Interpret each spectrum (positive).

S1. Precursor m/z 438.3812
    (69.070) 0.09 (C5H9+)
    (87.044) 0.09 (C4H7O2+)
    (89.060) 1.00
    (90.977) 0.36
    (95.086) 0.08 (C7H11+)
    (109.102) 0.09 (C8H13+)
    (133.086) 0.63
    (151.097) 0.08 (C6H15O4+)
    (158.034) 0.15
    (158.964) 0.13
    (177.113) 0.09
    (239.149) 0.57 (C10H23O6+)
    (255.211) 0.13
    (305.282) 0.12
Interpretation: C23H52NO6+; most likely C23H48O6 as [M+NH4]+. No structure assigned. Likely class: Organooxygen compounds. (p = 0.86). Observed at 6.9 min.
Candidates for C23H48O6 [M+NH4]+, with the chance of each: 2-[2-[2-[2-(2-tridecoxyethoxy)ethoxy]ethoxy]ethoxy]ethanol, CCCCCCCCCCCCCOCCOCCOCCOCCOCCO (0.13) | CCCCCCCCCCCC(C)OCCOCCOCCOCCOCCO (in silico) (0.08) | CCCCCCCC(CCCCC)OCCOCCOCCOCCOCCO (0.03) | not listed (0.76)

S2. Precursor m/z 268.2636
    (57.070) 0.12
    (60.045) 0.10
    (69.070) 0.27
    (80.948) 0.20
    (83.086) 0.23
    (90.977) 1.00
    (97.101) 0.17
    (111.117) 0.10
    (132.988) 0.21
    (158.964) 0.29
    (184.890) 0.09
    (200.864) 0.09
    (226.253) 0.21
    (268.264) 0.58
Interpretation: Ion formula probably C17H34NO+. Some main peaks are unassigned, so the spectrum may be mixed. Observed at 6.9 min.

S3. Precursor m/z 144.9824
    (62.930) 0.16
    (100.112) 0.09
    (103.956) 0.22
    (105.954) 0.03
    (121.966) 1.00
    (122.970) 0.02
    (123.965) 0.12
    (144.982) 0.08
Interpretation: Reads as inorganic or metal-containing ion. (p = 0.80). Observed at 6.9 min.

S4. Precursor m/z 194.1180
    (58.066) 0.16 (C3H8N+)
    (60.045) 0.06 (C2H6NO+)
    (89.060) 0.36
    (93.070) 0.08 (C7H9+)
    (107.049) 0.04 (C7H7O+)
    (107.086) 0.05 (C8H11+)
    (113.083) 0.05
    (133.086) 0.08
    (135.044) 0.38 (C8H7O2+)
    (135.117) 0.68 (C10H15+)
    (136.088) 0.05
    (136.121) 0.10
    (152.144) 0.06
    (194.118) 1.00 (precursor)
Interpretation: Ion formula probably C11H16NO2+. (p = 0.80). Observed at 6.9 min.
Candidates, with the chance of each: (3-carboxyphenyl)methyl-trimethylazanium, C[N+](C)(C)Cc1cccc(C(=O)O)c1 as [M]+ (0.30) | (4-carboxyphenyl)methyl-trimethylazanium, C[N+](C)(C)Cc1ccc(C(=O)O)cc1 as [M]+ (0.17) | 1,3-Benzodioxolylbutanamine, CCC(N)Cc1ccc2c(c1)OCO2 as [M+H]+ (0.07) | not listed (0.46)

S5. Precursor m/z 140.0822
    (59.061) 0.18 (C2H7N2+)
    (74.097) 0.77
    (81.045) 0.11 (C4H5N2+)
    (95.061) 0.12 (C5H7N2+)
    (97.076) 0.11 (C5H9N2+)
    (98.071) 1.00 (C4H8N3+)
    (99.055) 0.13 (C4H7N2O+)
    (99.092) 0.18
    (112.087) 0.11 (C5H10N3+)
    (113.964) 0.18
    (116.972) 0.14
    (121.040) 0.14
    (122.072) 0.50 (C6H8N3+)
    (140.082) 0.31 (precursor)
Interpretation: C6H10N3O+; most likely C6H9N3O as [M+H]+. No structure assigned. (p = 0.89). Observed at 7.0 min.

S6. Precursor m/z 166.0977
    (59.061) 0.04 (C2H7N2+)
    (83.061) 0.05 (C4H7N2+)
    (107.049) 0.04
    (109.076) 0.05 (C6H9N2+)
    (111.092) 0.03
    (120.081) 0.08
    (122.072) 0.06 (C6H8N3+)
    (124.087) 1.00 (C6H10N3+)
    (125.071) 0.10 (C6H9N2O+)
    (125.083) 0.28
    (125.090) 0.05
    (148.088) 0.04 (C8H10N3+)
    (150.103) 0.05
    (166.098) 0.27 (precursor)
Interpretation: C8H12N3O+; most likely C8H11N3O as [M+H]+. No structure assigned. (p = 0.89). Observed at 7.0 min.
Candidates for C8H11N3O [M+H]+, with the chance of each: N-(2,5-dimethylpyrimidin-4-yl)acetamide, CC(=O)Nc1nc(C)ncc1C (in silico) (0.09) | CC(=O)Nc1cnc(C)nc1C (in silico) (0.04) | CC(=O)Nc1nc(C)cnc1C (in silico) (0.04) | not listed (0.83)

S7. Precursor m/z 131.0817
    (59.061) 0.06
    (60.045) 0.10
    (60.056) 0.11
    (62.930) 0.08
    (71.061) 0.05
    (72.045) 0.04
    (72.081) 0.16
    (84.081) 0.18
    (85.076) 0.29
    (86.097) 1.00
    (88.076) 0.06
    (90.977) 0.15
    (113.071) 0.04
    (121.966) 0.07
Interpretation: C5H11N2O2+; most likely C5H10N2O2 as [M+H]+. No structure assigned. Some main peaks are unassigned, so the spectrum may be mixed. Observed at 7.0 min.

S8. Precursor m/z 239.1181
    (60.045) 0.09 (C2H6NO+)
    (69.070) 0.14 (C5H9+)
    (83.086) 0.10
    (89.060) 0.18
    (90.977) 0.16
    (97.101) 0.10
    (123.081) 0.16 (C8H11O+)
    (133.086) 0.08
    (135.117) 0.08
    (146.061) 0.30 (C9H8NO+)
    (147.069) 0.21 (C9H9NO+•)
    (198.092) 0.09 (C13H12NO+)
    (198.222) 0.18
    (239.118) 1.00 (precursor)
Interpretation: Ion formula probably C15H15N2O+. This spectrum alone may not be enough to confirm it. (p = 0.84). Observed at 7.1 min.

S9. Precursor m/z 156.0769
    (58.066) 0.03
    (69.045) 0.13 (C3H5N2+)
    (70.066) 0.04 (C4H8N+)
    (72.081) 0.06 (C4H10N+)
    (87.055) 0.06 (C3H7N2O+)
    (97.065) 0.04
    (97.076) 0.05 (C5H9N2+)
    (98.071) 0.05 (C4H8N3+)
    (98.097) 0.03
    (110.071) 1.00 (C5H8N3+)
    (111.075) 0.06
    (112.087) 0.04
    (114.067) 0.03
    (114.103) 0.12
Interpretation: Tentatively histidine, NC(Cc1c[nH]cn1)C(=O)O (C6H9N3O2, [M+H]+). (p = 0.62). Observed at 7.1 min.
Candidates for C6H9N3O2 [M+H]+, with the chance of each: histidine, NC(Cc1c[nH]cn1)C(=O)O (0.62) | not listed (0.38)

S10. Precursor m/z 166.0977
    (59.061) 0.06 (C2H7N2+)
    (83.061) 0.07 (C4H7N2+)
    (109.076) 0.07 (C6H9N2+)
    (120.081) 0.06
    (122.071) 0.08 (C6H8N3+)
    (124.087) 1.00 (C6H10N3+)
    (125.071) 0.07 (C6H9N2O+)
    (125.082) 0.43
    (125.090) 0.06
    (126.103) 0.04
    (148.087) 0.08 (C8H10N3+)
    (149.082) 0.04
    (150.103) 0.09
    (166.098) 0.25 (precursor)
Interpretation: C8H12N3O+; most likely C8H11N3O as [M+H]+. No structure assigned. (p = 0.89). Observed at 7.2 min.
Candidates for C8H11N3O [M+H]+, with the chance of each: N-(2,5-dimethylpyrimidin-4-yl)acetamide, CC(=O)Nc1nc(C)ncc1C (in silico) (0.09) | CC(=O)Nc1cnc(C)nc1C (in silico) (0.04) | CC(=O)Nc1nc(C)cnc1C (in silico) (0.04) | not listed (0.83)

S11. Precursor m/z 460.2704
    (69.034) 0.06 (C4H5O+)
    (70.074) 0.04
    (90.977) 0.07
    (119.086) 1.00 (C9H11+)
    (120.089) 0.11
    (135.081) 0.25 (C9H11O+)
    (147.838) 0.04
Interpretation: Ion formula C26H38NO6+; adduct and structure open. This scan alone may not settle the call. (p = 0.93). Observed at 7.2 min.

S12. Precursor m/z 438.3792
    (57.070) 0.07 (C4H9+)
    (80.948) 0.08
    (87.044) 0.07 (C4H7O2+)
    (89.060) 1.00
    (90.977) 0.22
    (91.890) 0.08
    (91.893) 0.08
    (109.854) 0.06
    (133.086) 0.62
    (148.926) 0.07
    (177.112) 0.10
    (210.035) 0.06
    (239.149) 0.74 (C10H23O6+)
    (240.152) 0.11
Interpretation: C23H52NO6+; most likely C23H48O6 as [M+NH4]+. No structure assigned. Likely class: Organooxygen compounds. (p = 0.88). Observed at 7.2 min.
Candidates for C23H48O6 [M+NH4]+, with the chance of each: 2-[2-[2-[2-(2-tridecoxyethoxy)ethoxy]ethoxy]ethoxy]ethanol, CCCCCCCCCCCCCOCCOCCOCCOCCOCCO (0.13) | CCCCCCCCCCCC(C)OCCOCCOCCOCCOCCO (in silico) (0.08) | CCCCCCCC(CCCCC)OCCOCCOCCOCCOCCO (0.03) | not listed (0.76)

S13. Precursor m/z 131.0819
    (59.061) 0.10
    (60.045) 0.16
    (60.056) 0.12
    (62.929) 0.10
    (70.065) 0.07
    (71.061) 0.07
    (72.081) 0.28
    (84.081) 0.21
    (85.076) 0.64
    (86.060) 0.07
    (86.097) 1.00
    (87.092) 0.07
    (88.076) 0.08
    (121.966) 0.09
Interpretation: C5H11N2O2+; most likely C5H10N2O2 as [M+H]+. No structure assigned. Observed at 7.2 min.

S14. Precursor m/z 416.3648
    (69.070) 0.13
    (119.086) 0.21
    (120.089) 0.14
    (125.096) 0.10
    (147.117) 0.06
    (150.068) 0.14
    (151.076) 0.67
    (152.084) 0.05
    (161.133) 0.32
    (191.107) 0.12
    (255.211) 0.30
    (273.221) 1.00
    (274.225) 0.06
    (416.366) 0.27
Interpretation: Small ions: 161.133 C12H17+, 151.076 C9H11O2+, 147.117 C11H15+, 125.096 C8H13O+, 119.086 C9H11+, 69.070 C5H9+. Observed at 7.2 min.

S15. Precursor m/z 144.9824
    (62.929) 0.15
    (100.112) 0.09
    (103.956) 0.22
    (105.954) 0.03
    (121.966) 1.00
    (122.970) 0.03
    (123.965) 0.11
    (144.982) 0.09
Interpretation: Reads as inorganic or metal-containing ion. (p = 0.80). Observed at 7.3 min.

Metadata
Sample origin: Homo sapiens
Instrument: Q Exactive
Study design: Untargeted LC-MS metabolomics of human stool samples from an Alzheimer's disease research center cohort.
Material: stool
Data set: U19 Stanford ADRC Samples
